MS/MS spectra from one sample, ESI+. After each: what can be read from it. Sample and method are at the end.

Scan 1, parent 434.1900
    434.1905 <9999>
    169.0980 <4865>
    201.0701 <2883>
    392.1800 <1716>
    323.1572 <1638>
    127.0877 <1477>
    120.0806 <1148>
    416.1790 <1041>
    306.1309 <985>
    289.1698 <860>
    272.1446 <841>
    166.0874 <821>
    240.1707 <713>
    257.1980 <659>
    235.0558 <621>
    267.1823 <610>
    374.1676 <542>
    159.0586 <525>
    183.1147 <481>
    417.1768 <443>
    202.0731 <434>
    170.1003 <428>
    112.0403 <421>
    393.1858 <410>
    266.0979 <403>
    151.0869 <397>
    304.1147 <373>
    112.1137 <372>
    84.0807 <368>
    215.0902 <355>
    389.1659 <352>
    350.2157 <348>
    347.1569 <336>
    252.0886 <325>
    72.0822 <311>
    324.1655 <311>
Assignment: C17H32N5O4S2+; most likely C17H31N5O4S2 as [M+H]+. No structure assigned. Class: Carboxylic acids and derivatives. Retention 0.6 min.
Peak assignments: m/z 72.0822 C4H10N+; m/z 84.0807 C5H10N+; m/z 112.0403 C5H6NO2+; m/z 112.1137 C7H14N+; m/z 120.0806 C8H10N+; m/z 127.0877 C6H11N2O+; m/z 151.0869 C8H11N2O+; m/z 159.0586 C6H11N2OS+; m/z 166.0874 C9H12NO2+; m/z 169.0980 C8H13N2O2+; m/z 183.1147 C9H15N2O2+; m/z 215.0902 C14H15S+; m/z 235.0558 C11H11N2O2S+ (loss of C6H21N3O2S); m/z 240.1707 C12H22N3O2+ (loss of C5H10N2O2S2); m/z 252.0886 C13H18NS2+ (loss of C4H14N4O4); m/z 257.1980 C12H25N4O2+ (loss of C5H7NO2S2); m/z 266.0979 C12H16N3O2S+ (loss of C5H16N2O2S); m/z 267.1823 C13H23N4O2+ (loss of C4H9NO2S2); m/z 272.1446 C12H22N3O2S+ (loss of C5H10N2O2S); m/z 289.1698 C12H25N4O2S+ (loss of C5H7NO2S); m/z 374.1676 C15H28N5O2S2+ (loss of C2H4O2); m/z 392.1800 C15H30N5O3S2+ (loss of C2H2O); m/z 416.1790 C17H30N5O3S2+ (loss of H2O); m/z 434.1905 C17H32N5O4S2+ precursor

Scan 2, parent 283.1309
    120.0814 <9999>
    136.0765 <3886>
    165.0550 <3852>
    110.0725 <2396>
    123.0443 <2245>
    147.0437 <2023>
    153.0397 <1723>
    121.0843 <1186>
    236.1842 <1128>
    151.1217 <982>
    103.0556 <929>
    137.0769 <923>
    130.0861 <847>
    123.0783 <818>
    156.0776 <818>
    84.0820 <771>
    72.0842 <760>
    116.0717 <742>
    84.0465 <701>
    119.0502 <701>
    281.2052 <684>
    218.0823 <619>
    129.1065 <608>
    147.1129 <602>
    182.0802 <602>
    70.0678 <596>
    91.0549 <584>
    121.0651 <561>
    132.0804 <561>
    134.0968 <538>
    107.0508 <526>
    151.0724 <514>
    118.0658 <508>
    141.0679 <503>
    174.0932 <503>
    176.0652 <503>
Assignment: C13H19N2O5+; most likely C13H18N2O5 as [M+H]+. No structure assigned. Class: Carboxylic acids and derivatives. Retention 0.6 min.
Structure candidates for C13H18N2O5 [M+H]+, most likely first: Thr-Tyr, CC(O)C(N)C(=O)NC(Cc1ccc(O)cc1)C(=O)O: 0.47; CC(OC(=O)C(N)Cc1ccc(O)cc1)C(N)C(=O)O: 0.03; other: 0.50
Peak assignments: m/z 84.0820 C5H10N+ (loss of C8H9NO5); m/z 91.0549 C7H7+ (loss of C6H12N2O5); m/z 103.0556 C8H7+ (loss of C5H12N2O5); m/z 107.0508 C7H7O+ (loss of C6H12N2O4); m/z 116.0717 C5H10NO2+ (loss of C8H9NO3); m/z 118.0658 C8H8N+ (loss of C5H11NO5); m/z 119.0502 C8H7O+ (loss of C5H12N2O4); m/z 120.0814 C8H10N+ (loss of C5H9NO5); m/z 121.0651 C8H9O+ (loss of C5H10N2O4); m/z 123.0443 C7H7O2+ (loss of C6H12N2O3); m/z 123.0783 C3H11N2O3+ (loss of C10H8O2); m/z 130.0861 C6H12NO2+ (loss of C7H7NO3); m/z 132.0804 C9H10N+ (loss of C4H9NO5); m/z 134.0968 C9H12N+ (loss of C4H7NO5); m/z 136.0765 C8H10NO+ (loss of C5H9NO4); m/z 147.0437 C9H7O2+ (loss of C4H12N2O3); m/z 147.1129 C6H15N2O2+ (loss of C7H4O3); m/z 151.0724 C4H11N2O4+ (loss of C9H8O); m/z 165.0550 C9H9O3+ (loss of C4H10N2O2); m/z 174.0932 C11H12NO+ (loss of C2H7NO4); m/z 218.0823 C12H12NO3+ (loss of CH7NO2)

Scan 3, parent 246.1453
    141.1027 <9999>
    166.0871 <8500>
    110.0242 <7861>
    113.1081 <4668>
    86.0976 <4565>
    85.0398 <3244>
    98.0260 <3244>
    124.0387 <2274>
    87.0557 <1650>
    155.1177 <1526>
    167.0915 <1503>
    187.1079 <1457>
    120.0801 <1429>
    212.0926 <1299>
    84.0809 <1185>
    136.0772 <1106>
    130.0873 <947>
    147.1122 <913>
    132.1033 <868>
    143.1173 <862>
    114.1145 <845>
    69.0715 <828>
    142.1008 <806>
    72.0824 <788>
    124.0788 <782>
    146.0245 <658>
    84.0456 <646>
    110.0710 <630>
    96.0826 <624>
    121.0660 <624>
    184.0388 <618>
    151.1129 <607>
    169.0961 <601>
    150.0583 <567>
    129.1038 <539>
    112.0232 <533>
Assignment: Tentatively Asn-Leu, CC(C)CC(NC(=O)C(N)CC(N)=O)C(=O)O or a related isomer (C10H19N3O4, [M+H]+). Class: Carboxylic acids and derivatives. Retention 0.7 min.
Structure candidates for C10H19N3O4 [M+H]+, most likely first: Asn-Leu, CC(C)CC(NC(=O)C(N)CC(N)=O)C(=O)O: 0.62; Asparaginyl-Isoleucine, CCC(C)C(NC(=O)C(N)CC(N)=O)C(=O)O: 0.04; other: 0.34
Peak assignments: m/z 72.0824 C4H10N+ (loss of C6H10N2O4); m/z 84.0456 C4H6NO+ (loss of C6H14N2O3); m/z 84.0809 C5H10N+ (loss of C5H10N2O4); m/z 85.0398 C3H5N2O+ (loss of C7H15NO3); m/z 86.0976 C5H12N+ (loss of C5H8N2O4); m/z 87.0557 C3H7N2O+ (loss of C7H13NO3); m/z 110.0242 C5H4NO2+ (loss of C5H16N2O2); m/z 110.0710 C5H8N3+ (loss of C5H12O4); m/z 113.1081 C6H13N2+ (loss of C4H7NO4); m/z 121.0660 C8H9O+ (loss of C2H11N3O3); m/z 129.1038 C6H13N2O+ (loss of C4H7NO3); m/z 130.0873 C6H12NO2+ (loss of C4H8N2O2); m/z 132.1033 C6H14NO2+ (loss of C4H6N2O2); m/z 136.0772 C8H10NO+ (loss of C2H10N2O3); m/z 141.1027 C7H13N2O+ (loss of C3H7NO3); m/z 155.1177 C8H15N2O+ (loss of C2H5NO3); m/z 166.0871 C9H12NO2+ (loss of CH8N2O2); m/z 187.1079 C8H15N2O3+ (loss of C2H5NO)

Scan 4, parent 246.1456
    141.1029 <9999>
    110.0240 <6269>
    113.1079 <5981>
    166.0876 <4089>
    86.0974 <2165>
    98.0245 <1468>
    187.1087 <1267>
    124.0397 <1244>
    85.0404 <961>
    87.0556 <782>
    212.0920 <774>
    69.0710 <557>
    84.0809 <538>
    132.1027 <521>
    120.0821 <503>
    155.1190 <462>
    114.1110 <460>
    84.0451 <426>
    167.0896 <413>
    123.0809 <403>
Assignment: Tentatively Asn-Leu, CC(C)CC(NC(=O)C(N)CC(N)=O)C(=O)O or a related isomer (C10H19N3O4, [M+H]+). Class: Carboxylic acids and derivatives. Retention 0.7 min.
Structure candidates for C10H19N3O4 [M+H]+, most likely first: Asn-Leu, CC(C)CC(NC(=O)C(N)CC(N)=O)C(=O)O: 0.64; Asparaginyl-Isoleucine, CCC(C)C(NC(=O)C(N)CC(N)=O)C(=O)O: 0.04; other: 0.32
Peak assignments: m/z 69.0710 C5H9+ (loss of C5H11N3O4); m/z 84.0451 C4H6NO+ (loss of C6H14N2O3); m/z 84.0809 C5H10N+ (loss of C5H10N2O4); m/z 85.0404 C3H5N2O+ (loss of C7H15NO3); m/z 86.0974 C5H12N+ (loss of C5H8N2O4); m/z 87.0556 C3H7N2O+ (loss of C7H13NO3); m/z 98.0245 C4H4NO2+ (loss of C6H16N2O2); m/z 110.0240 C5H4NO2+ (loss of C5H16N2O2); m/z 113.1079 C6H13N2+ (loss of C4H7NO4); m/z 120.0821 C8H10N+ (loss of C2H10N2O4); m/z 123.0809 C8H11O+ (loss of C2H9N3O3); m/z 124.0397 C6H6NO2+ (loss of C4H14N2O2); m/z 132.1027 C6H14NO2+ (loss of C4H6N2O2); m/z 141.1029 C7H13N2O+ (loss of C3H7NO3); m/z 155.1190 C8H15N2O+ (loss of C2H5NO3); m/z 166.0876 C9H12NO2+ (loss of CH8N2O2); m/z 187.1087 C8H15N2O3+ (loss of C2H5NO)

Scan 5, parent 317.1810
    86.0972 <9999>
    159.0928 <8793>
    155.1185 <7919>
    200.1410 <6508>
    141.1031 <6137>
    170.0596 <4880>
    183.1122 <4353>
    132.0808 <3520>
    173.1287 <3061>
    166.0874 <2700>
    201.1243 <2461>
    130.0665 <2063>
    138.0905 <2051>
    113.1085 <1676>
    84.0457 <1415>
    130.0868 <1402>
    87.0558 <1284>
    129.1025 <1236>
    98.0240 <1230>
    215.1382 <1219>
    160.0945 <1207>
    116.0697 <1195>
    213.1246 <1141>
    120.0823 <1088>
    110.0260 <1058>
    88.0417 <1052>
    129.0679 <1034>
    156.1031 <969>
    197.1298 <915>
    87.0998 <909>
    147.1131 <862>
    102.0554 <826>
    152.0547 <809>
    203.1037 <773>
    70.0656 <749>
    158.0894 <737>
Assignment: The ion at 159.0928 would be the monomer if this is a proton-bound dimer. Low-mass fragments fit 147.1131 C6H15N2O2+, 130.0665 C9H8N+, 120.0823 C8H10N+, 113.1085 C6H13N2+, 102.0554 C4H8NO2+, 98.0240 C4H4NO2+, 87.0558 C3H7N2O+, 86.0972 C5H12N+, 84.0457 C4H6NO+, 70.0656 C4H8N+. Commonly read as 130.0665 (indole methylene), 86.0972 (leucine or isoleucine immonium), though other structures fit. Retention 0.8 min.

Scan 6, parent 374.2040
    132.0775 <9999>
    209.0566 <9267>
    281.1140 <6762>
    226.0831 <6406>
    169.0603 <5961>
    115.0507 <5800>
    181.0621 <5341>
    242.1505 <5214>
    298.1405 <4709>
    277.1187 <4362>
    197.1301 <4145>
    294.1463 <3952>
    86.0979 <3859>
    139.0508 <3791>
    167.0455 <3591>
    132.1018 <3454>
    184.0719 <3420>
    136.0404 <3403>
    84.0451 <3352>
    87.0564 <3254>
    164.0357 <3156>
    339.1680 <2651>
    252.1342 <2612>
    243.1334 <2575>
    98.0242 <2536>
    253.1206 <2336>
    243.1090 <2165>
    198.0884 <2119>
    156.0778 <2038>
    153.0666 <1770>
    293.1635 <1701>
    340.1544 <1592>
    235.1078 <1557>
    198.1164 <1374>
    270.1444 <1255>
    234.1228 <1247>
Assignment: Losses from the precursor: H2O + NH3 to 339.1680. Low-mass fragments fit 98.0242 C4H4NO2+, 87.0564 C3H7N2O+, 86.0979 C5H12N+, 84.0451 C4H6NO+. Commonly read as 84.0451 (glutamate or glutamine fragment), though other structures fit. Retention 0.9 min.

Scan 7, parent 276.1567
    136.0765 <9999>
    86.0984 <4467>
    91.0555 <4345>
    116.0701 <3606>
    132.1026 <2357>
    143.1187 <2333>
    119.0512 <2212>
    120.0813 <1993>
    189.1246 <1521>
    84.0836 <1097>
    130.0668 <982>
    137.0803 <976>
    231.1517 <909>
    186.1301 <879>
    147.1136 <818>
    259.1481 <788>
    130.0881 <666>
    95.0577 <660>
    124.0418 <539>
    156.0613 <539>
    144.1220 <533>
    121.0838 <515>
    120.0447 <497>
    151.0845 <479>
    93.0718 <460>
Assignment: C11H22N3O5+; most likely C11H21N3O5 as [M+H]+. No structure assigned. Class: Carboxylic acids and derivatives. A better scan would help confirm this. Retention 1.0 min.
Structure candidates for C11H21N3O5 [M+H]+, most likely first: Ser-Gly-Ile, CCC(C)C(NC(=O)CNC(=O)C(N)CO)C(=O)O: 0.09; Ser-Gly-Leu, CC(C)CC(NC(=O)CNC(=O)C(N)CO)C(=O)O: 0.06; other: 0.85
Peak assignments: m/z 91.0555 C7H7+ (loss of C4H15N3O5); m/z 116.0701 C5H10NO2+ (loss of C6H12N2O3); m/z 120.0447 C7H6NO+ (loss of C4H16N2O4); m/z 120.0813 C8H10N+ (loss of C3H12N2O5); m/z 130.0668 C9H8N+ (loss of C2H14N2O5); m/z 130.0881 C6H12NO2+ (loss of C5H10N2O3); m/z 132.1026 C6H14NO2+ (loss of C5H8N2O3); m/z 136.0765 C8H10NO+ (loss of C3H12N2O4); m/z 143.1187 C7H15N2O+ (loss of C4H7NO4); m/z 147.1136 C6H15N2O2+ (loss of C5H7NO3); m/z 189.1246 C8H17N2O3+ (loss of C3H5NO2)

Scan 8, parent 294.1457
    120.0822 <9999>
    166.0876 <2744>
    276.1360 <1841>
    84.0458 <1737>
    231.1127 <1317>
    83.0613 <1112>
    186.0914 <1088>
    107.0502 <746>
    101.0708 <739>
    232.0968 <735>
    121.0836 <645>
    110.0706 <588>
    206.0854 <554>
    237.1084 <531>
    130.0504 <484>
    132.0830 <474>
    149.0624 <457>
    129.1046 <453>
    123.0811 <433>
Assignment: Likely Gln-Phe, NC(=O)CCC(N)C(=O)NC(Cc1ccccc1)C(=O)O or a close isomer (C14H19N3O4, [M+H]+). Class: Carboxylic acids and derivatives. Retention 1.2 min.
Structure candidates for C14H19N3O4 [M+H]+, most likely first: Gln-Phe, NC(=O)CCC(N)C(=O)NC(Cc1ccccc1)C(=O)O: 0.73; other: 0.27
Peak assignments: m/z 83.0613 C4H7N2+; m/z 84.0458 C4H6NO+; m/z 101.0708 C4H9N2O+ (loss of C10H11NO3); m/z 107.0502 C7H7O+ (loss of C7H13N3O3); m/z 110.0706 C5H8N3+ (loss of C9H12O4); m/z 120.0822 C8H10N+ (loss of C6H10N2O4); m/z 123.0811 C8H11O+ (loss of C6H9N3O3); m/z 130.0504 C5H8NO3+ (loss of C9H12N2O); m/z 166.0876 C9H12NO2+ (loss of C5H8N2O2); m/z 186.0914 C12H12NO+ (loss of C2H8N2O3); m/z 231.1127 C13H15N2O2+ (loss of CH5NO2); m/z 232.0968 C13H14NO3+ (loss of CH6N2O); m/z 276.1360 C14H18N3O3+ (loss of H2O)

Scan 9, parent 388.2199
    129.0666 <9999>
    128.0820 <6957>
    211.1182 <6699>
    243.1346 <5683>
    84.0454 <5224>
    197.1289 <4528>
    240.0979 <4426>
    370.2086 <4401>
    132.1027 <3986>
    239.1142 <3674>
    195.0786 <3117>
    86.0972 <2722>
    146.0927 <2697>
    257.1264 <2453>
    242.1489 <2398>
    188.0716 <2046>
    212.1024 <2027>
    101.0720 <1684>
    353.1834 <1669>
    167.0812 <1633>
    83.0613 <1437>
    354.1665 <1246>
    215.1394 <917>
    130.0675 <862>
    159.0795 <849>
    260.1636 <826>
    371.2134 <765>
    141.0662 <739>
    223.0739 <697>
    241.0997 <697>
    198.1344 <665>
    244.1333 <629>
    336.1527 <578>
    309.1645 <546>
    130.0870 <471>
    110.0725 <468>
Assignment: Tentatively Gln-Gln-Leu, CC(C)CC(NC(=O)C(CCC(N)=O)NC(=O)C(N)CCC(N)=O)C(=O)O or a related isomer (C16H29N5O6, [M+H]+). Retention 1.3 min.
Structure candidates for C16H29N5O6 [M+H]+, most likely first: Gln-Gln-Leu, CC(C)CC(NC(=O)C(CCC(N)=O)NC(=O)C(N)CCC(N)=O)C(=O)O: 0.07; CC(C)CC(NC(=O)C(N)CCC(=O)NC(=O)C(N)CCC(N)=O)C(=O)O (in silico): 0.05; Gln-Gln-Ile, CCC(C)C(NC(=O)C(CCC(N)=O)NC(=O)C(N)CCC(N)=O)C(=O)O: 0.04; other: 0.84
Peak assignments: m/z 83.0613 C4H7N2+; m/z 84.0454 C4H6NO+; m/z 86.0972 C5H12N+; m/z 101.0720 C4H9N2O+; m/z 110.0725 C5H8N3+; m/z 128.0820 C5H10N3O+; m/z 129.0666 C5H9N2O2+; m/z 130.0870 C6H12NO2+; m/z 132.1027 C6H14NO2+; m/z 141.0662 C6H9N2O2+; m/z 146.0927 C5H12N3O2+; m/z 188.0716 C11H10NO2+; m/z 195.0786 C9H11N2O3+ (loss of C7H19N3O3); m/z 197.1289 C10H17N2O2+ (loss of C6H13N3O4); m/z 211.1182 C8H19O6+ (loss of C8H11N5); m/z 215.1394 C10H19N2O3+ (loss of C6H11N3O3); m/z 239.1142 C10H15N4O3+ (loss of C6H15NO3); m/z 240.0979 C10H14N3O4+ (loss of C6H16N2O2); m/z 242.1489 C6H20N5O5+ (loss of C10H10O); m/z 243.1346 C11H19N2O4+ (loss of C5H11N3O2); m/z 257.1264 C10H17N4O4+ (loss of C6H13NO2); m/z 353.1834 C16H25N4O5+ (loss of H2O + NH3); m/z 370.2086 C16H28N5O5+ (loss of H2O)

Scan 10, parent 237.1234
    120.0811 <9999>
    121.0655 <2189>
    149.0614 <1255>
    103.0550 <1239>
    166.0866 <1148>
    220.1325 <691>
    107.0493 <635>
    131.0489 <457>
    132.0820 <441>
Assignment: C12H17N2O3+; most likely C12H16N2O3 as [M+H]+. No structure assigned. Class: Carboxylic acids and derivatives. A better scan would help confirm this. Retention 1.3 min.
Structure candidates for C12H16N2O3 [M+H]+, most likely first: Ala-phe, CC(N)C(=O)NC(Cc1ccccc1)C(=O)O: 0.28; beta-Ala-Phe, NCCC(=O)NC(Cc1ccccc1)C(=O)O: 0.06; other: 0.66
Peak assignments: m/z 103.0550 C8H7+ (loss of C4H10N2O3); m/z 107.0493 C7H7O+ (loss of C5H10N2O2); m/z 120.0811 C8H10N+ (loss of C4H7NO3); m/z 121.0655 C8H9O+ (loss of C4H8N2O2); m/z 131.0489 C9H7O+ (loss of C3H10N2O2); m/z 132.0820 C9H10N+ (loss of C3H7NO3); m/z 149.0614 C9H9O2+ (loss of C3H8N2O); m/z 166.0866 C9H12NO2+ (loss of C3H5NO)

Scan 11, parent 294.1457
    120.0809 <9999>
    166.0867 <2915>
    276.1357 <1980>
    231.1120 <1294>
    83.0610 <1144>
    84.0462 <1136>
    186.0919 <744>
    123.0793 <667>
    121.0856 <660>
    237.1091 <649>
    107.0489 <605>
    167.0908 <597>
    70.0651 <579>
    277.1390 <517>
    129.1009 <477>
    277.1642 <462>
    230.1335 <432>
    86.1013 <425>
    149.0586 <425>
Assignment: Likely Gln-Phe, NC(=O)CCC(N)C(=O)NC(Cc1ccccc1)C(=O)O or a close isomer (C14H19N3O4, [M+H]+). Class: Carboxylic acids and derivatives. Retention 1.3 min.
Structure candidates for C14H19N3O4 [M+H]+, most likely first: Gln-Phe, NC(=O)CCC(N)C(=O)NC(Cc1ccccc1)C(=O)O: 0.73; other: 0.27
Peak assignments: m/z 70.0651 C4H8N+; m/z 83.0610 C4H7N2+; m/z 107.0489 C7H7O+ (loss of C7H13N3O3); m/z 120.0809 C8H10N+ (loss of C6H10N2O4); m/z 166.0867 C9H12NO2+ (loss of C5H8N2O2); m/z 186.0919 C12H12NO+ (loss of C2H8N2O3); m/z 276.1357 C14H18N3O3+ (loss of H2O)

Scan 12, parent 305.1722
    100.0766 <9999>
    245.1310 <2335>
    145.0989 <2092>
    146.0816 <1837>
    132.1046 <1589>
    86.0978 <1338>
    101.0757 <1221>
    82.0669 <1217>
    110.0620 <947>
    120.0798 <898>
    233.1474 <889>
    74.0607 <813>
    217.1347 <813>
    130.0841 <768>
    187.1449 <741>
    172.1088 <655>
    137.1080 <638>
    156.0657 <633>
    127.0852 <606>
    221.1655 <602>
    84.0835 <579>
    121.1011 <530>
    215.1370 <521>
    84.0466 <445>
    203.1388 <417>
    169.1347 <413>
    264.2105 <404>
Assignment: C13H25N2O6+; most likely C13H24N2O6 as [M+H]+. No structure assigned. Retention 1.6 min.
Peak assignments: m/z 74.0607 C3H8NO+; m/z 86.0978 C5H12N+; m/z 100.0766 C5H10NO+; m/z 121.1011 C9H13+ (loss of C4H12N2O6); m/z 137.1080 C8H13N2+ (loss of C5H12O6); m/z 145.0989 C6H13N2O2+ (loss of C7H12O4); m/z 146.0816 C6H12NO3+ (loss of C7H13NO3); m/z 156.0657 C7H10NO3+ (loss of C6H15NO3); m/z 169.1347 C9H17N2O+ (loss of C4H8O5); m/z 187.1449 C9H19N2O2+ (loss of C4H6O4); m/z 203.1388 C9H19N2O3+ (loss of C4H6O3)

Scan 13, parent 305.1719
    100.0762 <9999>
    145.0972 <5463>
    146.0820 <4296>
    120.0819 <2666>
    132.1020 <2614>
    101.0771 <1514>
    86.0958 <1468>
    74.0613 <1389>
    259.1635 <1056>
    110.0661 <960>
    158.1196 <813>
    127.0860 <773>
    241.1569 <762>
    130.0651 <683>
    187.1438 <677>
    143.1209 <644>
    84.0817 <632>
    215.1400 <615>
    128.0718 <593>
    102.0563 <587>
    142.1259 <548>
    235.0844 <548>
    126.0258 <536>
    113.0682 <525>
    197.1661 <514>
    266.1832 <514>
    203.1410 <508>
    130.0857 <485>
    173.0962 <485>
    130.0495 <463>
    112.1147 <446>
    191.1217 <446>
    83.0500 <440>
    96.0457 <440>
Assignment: C13H25N2O6+; most likely C13H24N2O6 as [M+H]+. No structure assigned. Retention 1.7 min.
Peak assignments: m/z 74.0613 C3H8NO+; m/z 83.0500 C5H7O+; m/z 84.0817 C5H10N+; m/z 86.0958 C5H12N+; m/z 96.0457 C5H6NO+; m/z 100.0762 C5H10NO+; m/z 102.0563 C4H8NO2+; m/z 120.0819 C8H10N+ (loss of C5H15NO6); m/z 128.0718 C6H10NO2+ (loss of C7H15NO4); m/z 130.0495 C5H8NO3+ (loss of C8H17NO3); m/z 130.0651 C9H8N+ (loss of C4H17NO6); m/z 132.1020 C6H14NO2+ (loss of C7H11NO4); m/z 145.0972 C6H13N2O2+ (loss of C7H12O4); m/z 146.0820 C6H12NO3+ (loss of C7H13NO3); m/z 173.0962 C12H13O+ (loss of CH12N2O5); m/z 187.1438 C9H19N2O2+ (loss of C4H6O4); m/z 197.1661 C11H21N2O+ (loss of C2H4O5); m/z 203.1410 C9H19N2O3+ (loss of C4H6O3); m/z 215.1400 C10H19N2O3+ (loss of C3H6O3); m/z 241.1569 C12H21N2O3+ (loss of CH2O2 + H2O)

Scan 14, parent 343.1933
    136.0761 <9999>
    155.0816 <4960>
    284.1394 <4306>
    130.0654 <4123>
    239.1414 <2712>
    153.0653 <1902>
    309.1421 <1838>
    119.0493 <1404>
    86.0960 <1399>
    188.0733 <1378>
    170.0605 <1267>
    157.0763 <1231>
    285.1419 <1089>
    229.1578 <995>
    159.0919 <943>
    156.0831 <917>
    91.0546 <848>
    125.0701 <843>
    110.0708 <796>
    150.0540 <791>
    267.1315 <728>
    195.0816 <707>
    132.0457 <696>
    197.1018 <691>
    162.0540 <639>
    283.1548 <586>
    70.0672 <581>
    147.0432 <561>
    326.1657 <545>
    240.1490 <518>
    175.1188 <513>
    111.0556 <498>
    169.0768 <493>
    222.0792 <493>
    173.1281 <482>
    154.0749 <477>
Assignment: Low-mass fragments fit 130.0654 C9H8N+, 91.0546 C7H7+, 86.0960 C5H12N+. Commonly read as 130.0654 (indole methylene), though other structures fit. Retention 1.7 min.

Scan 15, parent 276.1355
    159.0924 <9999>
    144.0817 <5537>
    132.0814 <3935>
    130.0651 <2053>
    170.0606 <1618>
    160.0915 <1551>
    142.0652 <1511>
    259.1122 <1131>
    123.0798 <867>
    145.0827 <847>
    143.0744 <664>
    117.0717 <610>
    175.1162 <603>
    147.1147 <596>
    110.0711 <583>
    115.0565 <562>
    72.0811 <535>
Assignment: Tentatively tryptophylalanine, CC(NC(=O)C(N)Cc1c[nH]c2ccccc12)C(=O)O or a related isomer (C14H17N3O3, [M+H]+). Class: Carboxylic acids and derivatives. Retention 1.7 min.
Structure candidates for C14H17N3O3 [M+H]+, most likely first: tryptophylalanine, CC(NC(=O)C(N)Cc1c[nH]c2ccccc12)C(=O)O: 0.67; other: 0.33
Peak assignments: m/z 72.0811 C4H10N+; m/z 110.0711 C5H8N3+ (loss of C9H10O3); m/z 117.0717 C9H9+ (loss of C5H9N3O3); m/z 130.0651 C9H8N+ (loss of C5H10N2O3); m/z 132.0814 C9H10N+ (loss of C5H8N2O3); m/z 142.0652 C10H8N+ (loss of C4H10N2O3); m/z 144.0817 C10H10N+ (loss of C4H8N2O3); m/z 159.0924 C10H11N2+ (loss of C4H7NO3); m/z 170.0606 C11H8NO+ (loss of C3H10N2O2)

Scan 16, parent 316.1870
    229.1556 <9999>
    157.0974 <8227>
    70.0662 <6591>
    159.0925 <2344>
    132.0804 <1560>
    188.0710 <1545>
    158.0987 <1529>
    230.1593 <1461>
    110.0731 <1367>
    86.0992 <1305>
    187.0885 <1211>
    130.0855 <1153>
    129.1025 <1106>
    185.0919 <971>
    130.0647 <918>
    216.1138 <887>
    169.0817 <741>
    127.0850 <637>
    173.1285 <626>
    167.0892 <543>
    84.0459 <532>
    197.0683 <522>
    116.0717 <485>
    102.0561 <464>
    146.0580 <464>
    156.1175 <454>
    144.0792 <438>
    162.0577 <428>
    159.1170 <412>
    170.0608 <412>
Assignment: C14H26N3O5+; most likely C14H25N3O5 as [M+H]+. No structure assigned. Retention 2.2 min.
Structure candidates for C14H25N3O5 [M+H]+, most likely first: Ser-Pro-Ile, CCC(C)C(NC(=O)C1CCCN1C(=O)C(N)CO)C(=O)O: 0.25; Ser-Pro-Leu, CC(C)CC(NC(=O)C1CCCN1C(=O)C(N)CO)C(=O)O: 0.07; other: 0.68
Peak assignments: m/z 70.0662 C4H8N+; m/z 84.0459 C4H6NO+; m/z 102.0561 C4H8NO2+; m/z 116.0717 C5H10NO2+; m/z 129.1025 C6H13N2O+ (loss of C8H13NO4); m/z 130.0647 C9H8N+ (loss of C5H18N2O5); m/z 132.0804 C9H10N+ (loss of C5H16N2O5); m/z 157.0974 C7H13N2O2+ (loss of C7H13NO3); m/z 159.0925 C10H11N2+ (loss of C4H15NO5); m/z 159.1170 C12H15+ (loss of C2H11N3O5); m/z 169.0817 C4H13N2O5+ (loss of C10H13N); m/z 170.0608 C11H8NO+ (loss of C3H18N2O4); m/z 173.1285 C8H17N2O2+ (loss of C6H9NO3); m/z 185.0919 C8H13N2O3+ (loss of C6H13NO2); m/z 187.0885 C11H11N2O+ (loss of C3H15NO4); m/z 188.0710 C11H10NO2+ (loss of C3H16N2O3); m/z 216.1138 C12H14N3O+ (loss of C2H12O4); m/z 229.1556 C11H21N2O3+ (loss of C3H5NO2)

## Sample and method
Species: Mus musculus
Instrument: maXis
Preparation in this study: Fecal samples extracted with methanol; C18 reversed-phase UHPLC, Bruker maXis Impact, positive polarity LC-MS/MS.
Extract: methanol
Material: feces
Method: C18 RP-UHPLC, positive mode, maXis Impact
Dataset: SEED Mouse Fecal
Tags: mouse, fecal, SEED
MassIVE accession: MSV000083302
